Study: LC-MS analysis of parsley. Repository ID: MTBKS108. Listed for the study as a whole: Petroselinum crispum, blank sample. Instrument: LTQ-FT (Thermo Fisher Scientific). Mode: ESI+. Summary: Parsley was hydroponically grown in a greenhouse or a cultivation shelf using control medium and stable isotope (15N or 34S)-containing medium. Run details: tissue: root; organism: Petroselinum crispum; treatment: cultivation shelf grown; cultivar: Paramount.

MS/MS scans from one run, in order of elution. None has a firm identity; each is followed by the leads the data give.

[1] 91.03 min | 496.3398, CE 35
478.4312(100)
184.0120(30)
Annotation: Ion formula probably C24H51NO7P+. This scan alone may not settle the call. Much of the strong signal is not assigned to this ion.

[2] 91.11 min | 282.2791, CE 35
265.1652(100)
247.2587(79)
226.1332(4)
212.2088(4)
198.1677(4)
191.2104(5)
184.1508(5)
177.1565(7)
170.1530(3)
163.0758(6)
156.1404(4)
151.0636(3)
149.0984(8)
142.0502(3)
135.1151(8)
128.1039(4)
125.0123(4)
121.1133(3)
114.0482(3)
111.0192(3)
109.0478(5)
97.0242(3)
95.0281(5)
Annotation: Ion formula probably C18H36NO+. Much of the strong signal is not assigned to this ion.

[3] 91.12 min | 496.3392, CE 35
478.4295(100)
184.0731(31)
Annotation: Ion formula probably C24H51NO7P+. This scan alone may not settle the call. Much of the strong signal is not assigned to this ion.

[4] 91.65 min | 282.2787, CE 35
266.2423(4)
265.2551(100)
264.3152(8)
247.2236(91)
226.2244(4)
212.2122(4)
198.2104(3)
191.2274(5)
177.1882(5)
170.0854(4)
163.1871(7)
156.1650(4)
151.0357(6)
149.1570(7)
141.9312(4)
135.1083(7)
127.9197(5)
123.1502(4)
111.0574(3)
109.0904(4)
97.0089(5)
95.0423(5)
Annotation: Ion formula probably C18H36NO+.

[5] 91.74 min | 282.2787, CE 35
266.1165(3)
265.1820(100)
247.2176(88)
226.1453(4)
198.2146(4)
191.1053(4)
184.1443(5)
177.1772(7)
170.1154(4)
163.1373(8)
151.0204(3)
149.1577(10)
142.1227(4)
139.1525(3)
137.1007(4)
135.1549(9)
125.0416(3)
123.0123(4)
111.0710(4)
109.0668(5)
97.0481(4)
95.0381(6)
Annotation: Ion formula probably C18H36NO+. This scan alone may not settle the call. Much of the strong signal is not assigned to this ion.

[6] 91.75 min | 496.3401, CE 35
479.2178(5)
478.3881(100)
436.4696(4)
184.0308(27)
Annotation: Ion formula probably C24H51NO7P+. Much of the strong signal is not assigned to this ion.

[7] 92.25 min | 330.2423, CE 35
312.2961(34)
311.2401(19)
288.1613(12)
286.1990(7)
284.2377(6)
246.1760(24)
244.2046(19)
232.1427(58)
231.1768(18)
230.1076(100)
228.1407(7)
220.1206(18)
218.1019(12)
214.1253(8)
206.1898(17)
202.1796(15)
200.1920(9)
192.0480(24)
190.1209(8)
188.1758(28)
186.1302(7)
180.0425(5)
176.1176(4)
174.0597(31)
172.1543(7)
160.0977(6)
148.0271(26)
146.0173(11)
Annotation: Ion formula probably C21H32NO2+. Much of the strong signal is not assigned to this ion.

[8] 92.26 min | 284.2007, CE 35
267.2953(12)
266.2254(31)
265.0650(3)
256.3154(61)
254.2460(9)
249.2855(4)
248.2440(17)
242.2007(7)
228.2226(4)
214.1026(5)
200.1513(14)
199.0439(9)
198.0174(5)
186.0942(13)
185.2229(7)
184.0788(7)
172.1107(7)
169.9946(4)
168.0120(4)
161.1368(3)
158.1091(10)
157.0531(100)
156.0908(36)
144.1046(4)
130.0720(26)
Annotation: Ion formula probably C19H26NO+. Much of the strong signal is not assigned to this ion.

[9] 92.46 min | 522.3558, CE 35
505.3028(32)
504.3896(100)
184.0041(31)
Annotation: Ion formula probably C26H53NO7P+. This scan alone may not settle the call. Much of the strong signal is not assigned to this ion.

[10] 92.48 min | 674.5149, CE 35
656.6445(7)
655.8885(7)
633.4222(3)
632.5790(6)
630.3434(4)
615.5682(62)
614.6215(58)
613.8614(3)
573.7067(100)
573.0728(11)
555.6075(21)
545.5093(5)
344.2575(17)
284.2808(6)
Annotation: Likely inorganic or metal-containing ion. (p = 0.65)

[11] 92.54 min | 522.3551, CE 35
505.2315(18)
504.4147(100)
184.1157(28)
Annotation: Ion formula probably C26H53NO7P+. This scan alone may not settle the call. Much of the strong signal is not assigned to this ion.

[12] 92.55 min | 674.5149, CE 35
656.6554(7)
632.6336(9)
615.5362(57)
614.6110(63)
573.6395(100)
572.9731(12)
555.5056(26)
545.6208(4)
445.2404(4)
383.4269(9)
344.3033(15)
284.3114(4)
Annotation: Likely inorganic or metal-containing ion. (p = 0.65)

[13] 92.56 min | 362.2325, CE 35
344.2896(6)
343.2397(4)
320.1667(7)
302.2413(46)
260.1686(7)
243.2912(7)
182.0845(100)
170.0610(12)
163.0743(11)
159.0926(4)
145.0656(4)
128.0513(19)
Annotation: Ion formula probably C21H32NO4+. This scan alone may not settle the call. Much of the strong signal is not assigned to this ion.

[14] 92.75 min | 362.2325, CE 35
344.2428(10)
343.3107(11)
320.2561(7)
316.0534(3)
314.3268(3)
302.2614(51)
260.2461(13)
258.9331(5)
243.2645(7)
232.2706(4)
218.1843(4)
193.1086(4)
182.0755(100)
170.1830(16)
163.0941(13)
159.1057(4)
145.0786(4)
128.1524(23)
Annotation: Ion formula probably C21H32NO4+. This scan alone may not settle the call. Much of the strong signal is not assigned to this ion.

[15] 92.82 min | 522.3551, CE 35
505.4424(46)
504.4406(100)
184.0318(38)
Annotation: Ion formula probably C26H53NO7P+. This scan alone may not settle the call. Much of the strong signal is not assigned to this ion.

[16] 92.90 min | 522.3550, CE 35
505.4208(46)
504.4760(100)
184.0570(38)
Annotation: Ion formula probably C26H53NO7P+. This scan alone may not settle the call. Much of the strong signal is not assigned to this ion.

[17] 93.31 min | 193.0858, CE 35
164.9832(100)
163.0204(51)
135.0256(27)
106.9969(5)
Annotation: Ion formula probably C11H13O3+. This scan alone may not settle the call. Much of the strong signal is not assigned to this ion.

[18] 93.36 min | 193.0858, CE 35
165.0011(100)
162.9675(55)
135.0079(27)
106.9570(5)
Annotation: Ion formula probably C11H13O3+. Much of the strong signal is not assigned to this ion.

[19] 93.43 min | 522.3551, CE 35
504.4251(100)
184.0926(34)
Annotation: Ion formula probably C26H53NO7P+. This scan alone may not settle the call. Much of the strong signal is not assigned to this ion.
